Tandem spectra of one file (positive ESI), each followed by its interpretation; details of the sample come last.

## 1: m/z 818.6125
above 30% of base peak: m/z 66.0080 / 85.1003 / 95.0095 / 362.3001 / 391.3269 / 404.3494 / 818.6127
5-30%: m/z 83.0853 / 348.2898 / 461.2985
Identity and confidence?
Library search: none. Formula: undetermined. Fragments with one fitting formula: 85.1003 C6H13+, 83.0853 C6H11+. Elutes at 11.6 min.

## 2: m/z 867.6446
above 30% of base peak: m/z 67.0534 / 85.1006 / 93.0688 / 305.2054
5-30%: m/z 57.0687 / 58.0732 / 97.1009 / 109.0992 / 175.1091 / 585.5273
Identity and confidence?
Ion formula probably C55H88NaO6+. Elutes at 11.6 min.
Annotated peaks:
- 57.0687: C4H9+
- 67.0534: C5H7+
- 85.1006: C6H13+
- 93.0688: C7H9+
- 97.1009: C7H13+
- 175.1091: C10H16NaO+

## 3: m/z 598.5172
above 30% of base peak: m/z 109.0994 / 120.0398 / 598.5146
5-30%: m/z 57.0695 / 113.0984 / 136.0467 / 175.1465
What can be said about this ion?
Ion formula probably C37H69NNaO3+. This ion alone may not settle the call. Elutes at 11.7 min.

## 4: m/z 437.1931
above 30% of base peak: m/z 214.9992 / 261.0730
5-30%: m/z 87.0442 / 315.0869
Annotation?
Ion formula probably C24H30NaO6+. Elutes at 11.7 min.

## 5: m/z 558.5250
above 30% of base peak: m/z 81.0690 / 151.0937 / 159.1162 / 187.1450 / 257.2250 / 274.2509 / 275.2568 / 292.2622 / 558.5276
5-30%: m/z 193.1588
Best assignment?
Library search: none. Ranked ion formulas (unconfirmed): C37H68NO2+ (51% of fragment height). If right, neutral C37H67NO2, [M+H]+. If C37H68NO2+: peaks explained: 292.2622 C19H34NO+, 274.2509 C19H32N+, 257.2250 C19H29+, 193.1588 C13H21O+, 159.1162 C12H15+, 81.0690 C6H9+. Elutes at 11.7 min.

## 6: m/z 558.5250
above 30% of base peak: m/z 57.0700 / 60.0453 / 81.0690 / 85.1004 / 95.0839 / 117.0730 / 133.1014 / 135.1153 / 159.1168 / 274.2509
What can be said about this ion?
Ion formula probably C37H68NO2+. Confidence 0.65. Elutes at 11.7 min.
Annotated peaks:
- 57.0700: C4H9+
- 81.0690: C6H9+
- 85.1004: C6H13+
- 133.1014: C10H13+
- 159.1168: C12H15+
- 274.2509: C19H32N+

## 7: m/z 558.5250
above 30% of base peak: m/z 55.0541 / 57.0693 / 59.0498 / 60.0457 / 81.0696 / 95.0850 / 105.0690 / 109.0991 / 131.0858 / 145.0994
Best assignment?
Ion formula probably C37H68NO2+. This scan alone may not settle the call. Confidence 0.85. Elutes at 11.7 min.
Annotated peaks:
- 55.0541: C4H7+
- 57.0693: C4H9+
- 59.0498: C3H7O+
- 81.0696: C6H9+
- 95.0850: C7H11+
- 105.0690: C8H9+
- 131.0858: C10H11+

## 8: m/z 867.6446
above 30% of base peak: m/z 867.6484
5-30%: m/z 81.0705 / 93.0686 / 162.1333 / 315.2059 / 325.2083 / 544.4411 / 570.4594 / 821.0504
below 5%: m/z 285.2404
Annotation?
Ion formula probably C55H88NaO6+. Elutes at 11.7 min.
Annotated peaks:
- 81.0705: C6H9+
- 93.0686: C7H9+
- 285.2404: C17H33O3+
- 867.6484: C55H88NaO6+ (precursor)

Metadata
Source: Tunicata
Acquired on: 6545 Q-TOF LC/MS
Preparation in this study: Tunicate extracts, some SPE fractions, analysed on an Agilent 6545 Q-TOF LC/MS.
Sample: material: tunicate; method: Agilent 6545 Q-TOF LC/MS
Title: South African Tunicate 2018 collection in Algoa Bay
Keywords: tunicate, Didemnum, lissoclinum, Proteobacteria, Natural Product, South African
